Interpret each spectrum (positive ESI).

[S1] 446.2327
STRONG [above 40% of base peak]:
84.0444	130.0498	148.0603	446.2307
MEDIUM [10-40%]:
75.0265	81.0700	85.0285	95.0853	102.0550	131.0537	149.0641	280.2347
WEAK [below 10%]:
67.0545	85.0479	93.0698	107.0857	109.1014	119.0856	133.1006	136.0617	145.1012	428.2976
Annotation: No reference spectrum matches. Formula: undetermined. Fragments with one fitting formula: 145.1012 C11H13+, 133.1006 C10H13+, 130.0498 C5H8NO3+, 119.0856 C9H11+, 107.0857 C8H11+, 102.0550 C4H8NO2+, 95.0853 C7H11+, 93.0698 C7H9+, 85.0285 C4H5O2+, 84.0444 C4H6NO+, 81.0700 C6H9+, 67.0545 C5H7+. Often a marker: 84.0444 (glutamate or glutamine fragment); isomers are possible. Elutes at 4.6 min.

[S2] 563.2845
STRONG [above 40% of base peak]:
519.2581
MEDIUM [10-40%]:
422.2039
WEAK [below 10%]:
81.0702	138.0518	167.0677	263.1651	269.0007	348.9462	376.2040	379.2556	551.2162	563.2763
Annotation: Best ion formula, uncertain: C29H40N4NaO6+. This ion alone may not settle the call. Estimated probability 0.63. Elutes at 4.7 min.
Peak assignments: m/z 81.0702 C6H9+; m/z 167.0677 C7H12NaO3+; m/z 263.1651 C16H23O3+; m/z 422.2039 C22H29N3NaO4+ (loss of C7H11NO2)

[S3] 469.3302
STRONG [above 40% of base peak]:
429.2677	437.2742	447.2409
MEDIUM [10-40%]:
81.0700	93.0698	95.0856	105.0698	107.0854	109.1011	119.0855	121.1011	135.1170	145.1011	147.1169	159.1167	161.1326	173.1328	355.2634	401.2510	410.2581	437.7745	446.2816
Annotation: Best ion formula, uncertain: C30H45O4+. This scan alone may not settle the call. Estimated probability 0.69. Elutes at 4.7 min.
Peak assignments: m/z 81.0700 C6H9+; m/z 93.0698 C7H9+; m/z 95.0856 C7H11+; m/z 105.0698 C8H9+; m/z 107.0854 C8H11+; m/z 109.1011 C8H13+; m/z 119.0855 C9H11+; m/z 121.1011 C9H13+; m/z 135.1170 C10H15+; m/z 145.1011 C11H13+; m/z 147.1169 C11H15+; m/z 159.1167 C12H15+; m/z 161.1326 C12H17+; m/z 173.1328 C13H17+; m/z 355.2634 C24H35O2+ (loss of C6H10O2)

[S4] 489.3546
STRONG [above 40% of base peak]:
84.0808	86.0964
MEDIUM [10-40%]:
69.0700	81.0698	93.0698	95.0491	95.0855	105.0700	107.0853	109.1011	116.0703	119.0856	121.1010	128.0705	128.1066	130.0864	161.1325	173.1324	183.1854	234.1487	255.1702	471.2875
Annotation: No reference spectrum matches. Formula: undetermined. Fragments with one fitting formula: 173.1324 C13H17+, 161.1325 C12H17+, 130.0864 C6H12NO2+, 128.0705 C6H10NO2+, 121.1010 C9H13+, 119.0856 C9H11+, 116.0703 C5H10NO2+, 109.1011 C8H13+, 107.0853 C8H11+, 105.0700 C8H9+, 95.0855 C7H11+, 95.0491 C6H7O+, 93.0698 C7H9+, 86.0964 C5H12N+, 84.0808 C5H10N+, 81.0698 C6H9+, 69.0700 C5H9+. Often a marker: 86.0964 (leucine or isoleucine immonium), 84.0808 (lysine or pipecolate immonium); isomers are possible. Elutes at 4.5 min.

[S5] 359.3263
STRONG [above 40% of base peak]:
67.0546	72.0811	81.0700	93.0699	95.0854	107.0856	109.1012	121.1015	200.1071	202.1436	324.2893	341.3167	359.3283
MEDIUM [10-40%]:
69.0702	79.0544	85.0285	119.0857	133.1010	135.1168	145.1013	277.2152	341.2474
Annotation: Likely formula C20H42N2O3 ([M+H]+, ion C20H43N2O3+). This scan alone may not settle the call. Estimated probability 0.93. Elutes at 4.7 min.
Chance of each structure for C20H42N2O3 [M+H]+: 8% NCCCCNC(=O)CCCCCCCCC(O)CCCCCCO (in silico); 7% NCCCCNC(=O)CCCCCCCC(O)CCCCCCCO (in silico); 85% something else
Peak assignments: m/z 67.0546 C5H7+; m/z 69.0702 C5H9+; m/z 72.0811 C4H10N+; m/z 79.0544 C6H7+; m/z 81.0700 C6H9+; m/z 85.0285 C4H5O2+; m/z 93.0699 C7H9+; m/z 95.0854 C7H11+; m/z 107.0856 C8H11+; m/z 109.1012 C8H13+; m/z 119.0857 C9H11+; m/z 121.1015 C9H13+; m/z 133.1010 C10H13+; m/z 135.1168 C10H15+; m/z 145.1013 C11H13+; m/z 202.1436 C10H20NO3+ (loss of C10H23N); m/z 324.2893 C20H38NO2+ (loss of H2O + NH3); m/z 341.3167 C20H41N2O2+ (loss of H2O); m/z 359.3283 C20H43N2O3+ precursor

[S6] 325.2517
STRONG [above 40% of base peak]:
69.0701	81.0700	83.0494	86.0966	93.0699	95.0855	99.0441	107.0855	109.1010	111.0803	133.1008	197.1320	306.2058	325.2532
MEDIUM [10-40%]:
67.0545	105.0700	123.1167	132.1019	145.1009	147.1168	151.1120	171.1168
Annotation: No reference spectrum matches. Formula: undetermined. Fragments with one fitting formula: 171.1168 C13H15+, 151.1120 C10H15O+, 147.1168 C11H15+, 145.1009 C11H13+, 133.1008 C10H13+, 123.1167 C9H15+, 111.0803 C7H11O+, 109.1010 C8H13+, 107.0855 C8H11+, 105.0700 C8H9+, 99.0441 C5H7O2+, 95.0855 C7H11+, 93.0699 C7H9+, 86.0966 C5H12N+, 83.0494 C5H7O+, 81.0700 C6H9+, 69.0701 C5H9+, 67.0545 C5H7+. Often a marker: 86.0966 (leucine or isoleucine immonium); isomers are possible. Elutes at 4.3 min.

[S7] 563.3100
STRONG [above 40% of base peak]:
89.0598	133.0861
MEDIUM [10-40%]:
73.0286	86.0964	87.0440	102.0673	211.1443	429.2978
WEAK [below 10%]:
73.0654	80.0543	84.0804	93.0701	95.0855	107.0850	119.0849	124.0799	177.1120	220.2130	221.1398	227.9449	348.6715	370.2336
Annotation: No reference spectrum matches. Formula: undetermined. Fragments with one fitting formula: 133.0861 C6H13O3+, 119.0849 C9H11+, 107.0850 C8H11+, 95.0855 C7H11+, 93.0701 C7H9+, 89.0598 C4H9O2+, 87.0440 C4H7O2+, 86.0964 C5H12N+, 84.0804 C5H10N+, 73.0654 C4H9O+, 73.0286 C3H5O2+. Often a marker: 133.0861 (polyethylene glycol unit), 89.0598 (polyethylene glycol unit), 86.0964 (leucine or isoleucine immonium); isomers are possible. Elutes at 4.5 min.

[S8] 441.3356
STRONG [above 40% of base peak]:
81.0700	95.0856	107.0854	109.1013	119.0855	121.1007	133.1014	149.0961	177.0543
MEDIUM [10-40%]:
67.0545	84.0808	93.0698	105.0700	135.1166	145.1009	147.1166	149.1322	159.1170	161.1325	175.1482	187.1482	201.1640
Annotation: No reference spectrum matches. Formula: undetermined. Fragments with one fitting formula: 161.1325 C12H17+, 159.1170 C12H15+, 149.1322 C11H17+, 149.0961 C10H13O+, 147.1166 C11H15+, 145.1009 C11H13+, 135.1166 C10H15+, 133.1014 C10H13+, 121.1007 C9H13+, 119.0855 C9H11+, 109.1013 C8H13+, 107.0854 C8H11+, 105.0700 C8H9+, 95.0856 C7H11+, 93.0698 C7H9+, 84.0808 C5H10N+, 81.0700 C6H9+, 67.0545 C5H7+. Often a marker: 84.0808 (lysine or pipecolate immonium); isomers are possible. Elutes at 4.7 min.

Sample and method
Organism: Homo sapiens
MS platform: Q Exactive
Preparation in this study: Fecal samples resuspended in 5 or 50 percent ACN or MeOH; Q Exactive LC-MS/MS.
Run details: extract: 5% methanol; material: feces
Dataset: Fecal characterization test dataset
